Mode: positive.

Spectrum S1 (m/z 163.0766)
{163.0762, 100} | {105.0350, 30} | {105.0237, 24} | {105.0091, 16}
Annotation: Ion formula probably C10H11O2+. This scan alone may not settle the call. Observed at 2.1 min.

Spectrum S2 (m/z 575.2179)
{435.0284, 4} | {417.0923, 5} C22H18NaO7+ | {366.1448, 21} | {365.1331, 100} C20H22NaO5+
{350.1772, 4} | {338.1077, 23} | {337.1045, 88} | {337.0148, 8}
{329.0707, 3} | {315.9376, 3} | {311.1317, 4} | {297.1035, 4}
{286.1156, 4} | {283.0546, 4} | {263.0877, 4} | {262.1049, 4}
{261.1107, 69} | {261.0588, 3} | {234.0732, 4} | {233.0778, 9} C11H14NaO4+
{233.0442, 4} | {102.0542, 4}
Annotation: Ion formula probably C31H36NaO9+. This scan alone may not settle the call. Observed at 2.1 min.

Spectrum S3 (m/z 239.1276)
{239.1249, 20} | {234.0626, 5} | {223.0418, 6} | {221.1065, 8}
{221.0736, 7} | {213.0355, 10} | {203.1064, 8} C13H15O2+ | {194.1235, 9}
{168.0909, 2} | {164.0771, 5} | {163.0758, 100} C10H11O2+ | {160.9953, 7}
{117.0896, 38} C6H13O2+ | {107.0438, 7} | {105.0301, 19} | {97.1045, 3}
{95.0872, 9} C7H11+
Annotation: Likely formula C13H18O4 ([M+H]+, ion C13H19O4+). This scan alone may not settle the call. Observed at 2.1 min.

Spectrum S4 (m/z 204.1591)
{204.1586, 100} C10H22NO3+ (precursor) | {187.1456, 4} | {186.1497, 12} C10H20NO2+ | {186.0644, 1}
{185.1353, 1} | {169.0811, 1} | {168.1364, 2} | {144.1387, 11} C8H18NO+
{144.0745, 1} | {142.8499, 1} | {140.1446, 1} C9H18N+ | {126.1311, 1}
{126.1131, 1} | {116.0720, 1} C5H10NO2+ | {113.0837, 1} | {106.0338, 1}
{103.0619, 1} | {102.0541, 2} C4H8NO2+ | {88.1008, 1} | {88.0300, 1}
{88.0104, 1} | {87.9116, 1}
Annotation: Likely formula C10H21NO3 ([M+H]+, ion C10H22NO3+). Observed at 2.1 min.

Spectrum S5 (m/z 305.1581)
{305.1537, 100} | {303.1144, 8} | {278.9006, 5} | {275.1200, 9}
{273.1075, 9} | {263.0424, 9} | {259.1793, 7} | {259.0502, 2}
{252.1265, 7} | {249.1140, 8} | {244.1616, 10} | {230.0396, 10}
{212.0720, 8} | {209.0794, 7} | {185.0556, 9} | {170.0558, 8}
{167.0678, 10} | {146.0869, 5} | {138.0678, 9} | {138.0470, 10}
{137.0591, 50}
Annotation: Ion formula probably C12H26NaO7+. Another ion of the same compound would help confirm this. Observed at 2.1 min.

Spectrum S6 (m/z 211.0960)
{211.0980, 16} C11H15O4+ (precursor) | {194.0868, 3} | {193.1317, 15} | {192.1512, 5}
{189.0066, 5} | {187.1229, 8} | {183.0349, 5} | {172.9362, 6}
{167.0634, 5} | {166.0791, 5} | {163.0365, 6} | {154.0041, 8}
{151.0792, 6} | {150.0658, 15} | {149.0588, 100} C9H9O2+ | {147.1182, 6}
{135.0747, 5} | {114.1062, 2} | {105.0339, 25} C7H5O+ | {95.0532, 5}
Annotation: Tentatively 2-(2-Hydroxyethoxy)ethyl benzoate, O=C(OCCOCCO)c1ccccc1 (C11H14O4, [M+H]+). This scan alone may not settle the call. Observed at 2.1 min.
Chance of each structure for C11H14O4 [M+H]+: 2-(2-Hydroxyethoxy)ethyl benzoate, O=C(OCCOCCO)c1ccccc1, p=0.54 | none of these, p=0.46

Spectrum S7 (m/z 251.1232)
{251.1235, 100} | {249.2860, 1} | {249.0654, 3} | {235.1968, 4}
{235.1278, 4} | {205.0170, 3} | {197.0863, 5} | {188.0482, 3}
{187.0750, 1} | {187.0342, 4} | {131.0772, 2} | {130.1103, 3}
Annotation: Ion formula probably C12H20NaO4+. Another ion of the same compound would help confirm this. Observed at 2.2 min.

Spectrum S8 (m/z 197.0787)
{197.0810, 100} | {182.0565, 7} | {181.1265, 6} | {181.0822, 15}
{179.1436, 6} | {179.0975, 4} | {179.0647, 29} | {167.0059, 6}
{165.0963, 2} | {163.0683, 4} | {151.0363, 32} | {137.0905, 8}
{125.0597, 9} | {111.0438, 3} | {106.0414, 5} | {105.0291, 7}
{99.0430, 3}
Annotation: The ion is C10H13O4+. This scan alone may not settle the call. Observed at 2.2 min.

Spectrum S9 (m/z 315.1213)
{299.1035, 3} | {281.1022, 15} | {263.0942, 7} C14H15O5+ | {263.0685, 3}
{251.0870, 3} | {235.0950, 3} | {227.0910, 11} C11H15O5+ | {219.1023, 3}
{209.0815, 14} C11H13O4+ | {204.0761, 2} | {197.0816, 20} C10H13O4+ | {194.0614, 7}
{185.0832, 3} | {182.0557, 5} | {170.0585, 3} | {167.0750, 5}
{167.0253, 2} | {166.0447, 3} | {150.0620, 13} | {149.0596, 100} C9H9O2+
{149.0171, 6} | {105.0347, 10} C7H5O+
Annotation: Ion formula probably C18H19O5+. Observed at 2.2 min.
Chance of each structure for C18H18O5 [M+H]+: Diethylene glycol dibenzoate, O=C(OCCOCCOC(=O)c1ccccc1)c1ccccc1, p=0.21 | none of these, p=0.79

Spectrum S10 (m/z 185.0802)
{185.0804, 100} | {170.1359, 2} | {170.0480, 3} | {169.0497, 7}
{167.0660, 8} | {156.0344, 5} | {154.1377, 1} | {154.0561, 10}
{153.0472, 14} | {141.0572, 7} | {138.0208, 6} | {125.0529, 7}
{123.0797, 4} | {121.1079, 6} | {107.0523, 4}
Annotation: The ion is C9H13O4+. This scan alone may not settle the call. Observed at 2.2 min.

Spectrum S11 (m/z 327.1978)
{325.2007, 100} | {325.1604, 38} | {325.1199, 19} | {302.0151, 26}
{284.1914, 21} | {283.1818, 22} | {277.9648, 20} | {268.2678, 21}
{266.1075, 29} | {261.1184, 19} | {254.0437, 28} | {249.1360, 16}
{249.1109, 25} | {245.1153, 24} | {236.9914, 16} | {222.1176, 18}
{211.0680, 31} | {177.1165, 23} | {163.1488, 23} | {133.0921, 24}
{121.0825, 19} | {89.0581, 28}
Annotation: Ion formula probably C14H31O8+. This scan alone may not settle the call. Much of the strong signal is not assigned to this ion. Observed at 2.3 min.

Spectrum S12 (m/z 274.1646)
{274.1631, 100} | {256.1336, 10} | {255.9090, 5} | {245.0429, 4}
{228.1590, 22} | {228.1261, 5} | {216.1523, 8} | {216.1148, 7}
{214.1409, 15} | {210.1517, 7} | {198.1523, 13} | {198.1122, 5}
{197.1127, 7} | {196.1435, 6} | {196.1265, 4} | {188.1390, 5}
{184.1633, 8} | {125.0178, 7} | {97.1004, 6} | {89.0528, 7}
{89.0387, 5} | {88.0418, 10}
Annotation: The ion is C13H24NO5+. This scan alone may not settle the call. Observed at 2.3 min.

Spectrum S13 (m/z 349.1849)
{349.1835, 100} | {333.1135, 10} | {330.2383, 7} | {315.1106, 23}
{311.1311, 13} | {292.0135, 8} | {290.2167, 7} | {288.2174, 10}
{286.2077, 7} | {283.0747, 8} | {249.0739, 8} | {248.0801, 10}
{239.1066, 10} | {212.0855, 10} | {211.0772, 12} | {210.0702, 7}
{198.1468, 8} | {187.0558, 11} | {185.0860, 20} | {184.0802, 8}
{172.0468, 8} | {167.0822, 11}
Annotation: Ion formula probably C14H30NaO8+. Another ion of the same compound would help confirm this. Observed at 2.3 min.

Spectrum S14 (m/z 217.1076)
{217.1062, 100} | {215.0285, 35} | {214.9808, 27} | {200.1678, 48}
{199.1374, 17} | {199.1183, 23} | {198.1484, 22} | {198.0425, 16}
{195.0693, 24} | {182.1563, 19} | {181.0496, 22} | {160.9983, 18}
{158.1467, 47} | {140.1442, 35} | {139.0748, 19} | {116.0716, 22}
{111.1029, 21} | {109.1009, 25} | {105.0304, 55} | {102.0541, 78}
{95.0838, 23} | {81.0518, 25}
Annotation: No formula scored well. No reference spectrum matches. Observed at 2.3 min.

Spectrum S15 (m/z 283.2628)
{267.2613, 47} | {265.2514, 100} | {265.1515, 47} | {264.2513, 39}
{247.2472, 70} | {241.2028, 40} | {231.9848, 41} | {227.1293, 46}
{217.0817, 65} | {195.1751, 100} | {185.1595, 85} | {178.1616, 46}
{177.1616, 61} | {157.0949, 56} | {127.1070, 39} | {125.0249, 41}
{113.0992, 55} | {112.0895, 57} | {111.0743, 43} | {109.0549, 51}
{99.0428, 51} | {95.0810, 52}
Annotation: Ion formula probably C18H35O2+. Much of the strong signal is not assigned to this ion. Observed at 2.3 min.

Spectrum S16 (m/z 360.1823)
{360.1843, 9} C20H26NO5+ (precursor) | {343.1199, 8} | {332.9868, 6} | {314.1625, 9}
{298.2263, 8} | {298.1138, 7} | {235.9416, 7} | {235.1298, 7}
{221.0993, 6} | {215.0638, 8} | {181.0521, 6} | {180.1029, 9} C10H14NO2+
{177.0487, 7} | {168.2159, 7} | {167.0794, 7} | {164.0770, 11}
{163.0746, 100} C10H11O2+ | {163.0231, 12} | {162.9463, 5} | {150.0620, 7}
{111.0661, 7} | {105.0342, 13} C7H5O+
Annotation: Tentatively Di(propylene glycol) dibenzoate, CC(COCC(C)OC(=O)c1ccccc1)OC(=O)c1ccccc1 or a related isomer (C20H22O5, [M+NH4]+). This scan alone may not settle the call. Observed at 2.3 min.
Chance of each structure for C20H22O5 [M+NH4]+: Di(propylene glycol) dibenzoate, CC(COCC(C)OC(=O)c1ccccc1)OC(=O)c1ccccc1, p=0.26 | 2-(2-benzoyloxypropoxy)propyl benzoate, CC(COC(=O)c1ccccc1)OCC(C)OC(=O)c1ccccc1, p=0.09 | 2-(1-benzoyloxypropan-2-yloxy)propyl benzoate, CC(COC(=O)c1ccccc1)OC(C)COC(=O)c1ccccc1, p=0.08 | 3-(3-benzoyloxypropoxy)propyl benzoate, O=C(OCCCOCCCOC(=O)c1ccccc1)c1ccccc1, p=0.06 | none of these, p=0.51

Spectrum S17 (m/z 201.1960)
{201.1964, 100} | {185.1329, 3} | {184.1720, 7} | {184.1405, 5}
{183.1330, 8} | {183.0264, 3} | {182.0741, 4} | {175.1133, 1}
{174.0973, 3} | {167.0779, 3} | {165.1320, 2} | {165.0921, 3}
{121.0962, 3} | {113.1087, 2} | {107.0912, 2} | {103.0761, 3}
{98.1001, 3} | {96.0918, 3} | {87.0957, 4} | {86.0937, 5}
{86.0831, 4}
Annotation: The ion is C11H25N2O+. This scan alone may not settle the call. Observed at 2.4 min.

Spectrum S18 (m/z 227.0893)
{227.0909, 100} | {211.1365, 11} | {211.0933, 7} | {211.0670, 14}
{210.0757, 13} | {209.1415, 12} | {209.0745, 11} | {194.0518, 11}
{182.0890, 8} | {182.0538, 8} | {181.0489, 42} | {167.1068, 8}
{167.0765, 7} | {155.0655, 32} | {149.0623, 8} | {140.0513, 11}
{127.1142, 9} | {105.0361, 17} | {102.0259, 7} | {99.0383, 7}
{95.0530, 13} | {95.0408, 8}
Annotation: The ion is C11H15O5+. This scan alone may not settle the call. Much of the strong signal is not assigned to this ion. Observed at 2.4 min.

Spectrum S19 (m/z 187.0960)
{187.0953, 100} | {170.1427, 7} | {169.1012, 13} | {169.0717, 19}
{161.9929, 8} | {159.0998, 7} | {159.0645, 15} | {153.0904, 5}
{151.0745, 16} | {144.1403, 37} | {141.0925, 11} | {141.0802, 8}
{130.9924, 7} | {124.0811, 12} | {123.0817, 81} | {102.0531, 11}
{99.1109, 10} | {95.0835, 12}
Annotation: Ion formula probably C9H15O4+. Observed at 2.4 min.

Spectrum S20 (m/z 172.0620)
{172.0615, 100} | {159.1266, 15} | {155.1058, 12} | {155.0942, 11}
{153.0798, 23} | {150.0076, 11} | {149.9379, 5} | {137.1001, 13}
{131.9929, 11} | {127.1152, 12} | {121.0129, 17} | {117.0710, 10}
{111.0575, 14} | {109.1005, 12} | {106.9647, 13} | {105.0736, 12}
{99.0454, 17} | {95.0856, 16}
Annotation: The ion is C7H10NO4+. May be an in-source fragment. Much of the strong signal is not assigned to this ion. Observed at 2.4 min.

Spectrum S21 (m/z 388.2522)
{388.2498, 23} C16H38NO9+ (precursor) | {373.1378, 7} | {372.2333, 7} | {371.2268, 100} C16H35O9+
{371.1796, 10} | {354.1578, 7} | {351.1413, 11} | {327.2036, 8} C14H31O8+ (*OCCOCCOCCOCCOCCOCCOCCO)
{309.2295, 8} C15H33O6+ | {305.6763, 8} | {301.0159, 7} | {258.0729, 7}
{245.1378, 6} | {207.1451, 12} | {204.0376, 8} | {181.0459, 8}
{177.1130, 9} C8H17O4+ (*CCOCCOCCOCCO) | {146.0744, 8} | {135.1195, 6} | {133.1063, 8}
{133.0867, 6} C6H13O3+ (*CCOCCOCCO) | {89.0628, 7}
Annotation: Likely Octaethylene glycol, OCCOCCOCCOCCOCCOCCOCCOCCO (C16H34O9, [M+NH4]+). This scan alone may not settle the call. Observed at 2.4 min.
Chance of each structure for C16H34O9 [M+NH4]+: Octaethylene glycol, OCCOCCOCCOCCOCCOCCOCCOCCO, p=0.84 | none of these, p=0.16

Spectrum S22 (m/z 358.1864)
{358.1857, 60} C17H28NO7+ (precursor) | {313.1903, 2} | {312.1763, 8} | {173.0657, 7}
{172.0594, 100} C7H10NO4+ | {163.0755, 13} C10H11O2+ | {149.0614, 2} | {144.0649, 6} C6H10NO3+
{116.0706, 3}
Annotation: Ion formula probably C17H28NO7+. Observed at 2.5 min.

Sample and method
Source: Homo sapiens
Instrument: maXis
This injection: material: skin swab; clinical group: deceased; treatment: decomposition of donor body outdoors; extract: 80% methanol; method: reverse phase C18, positive ESI, maXis II
Project: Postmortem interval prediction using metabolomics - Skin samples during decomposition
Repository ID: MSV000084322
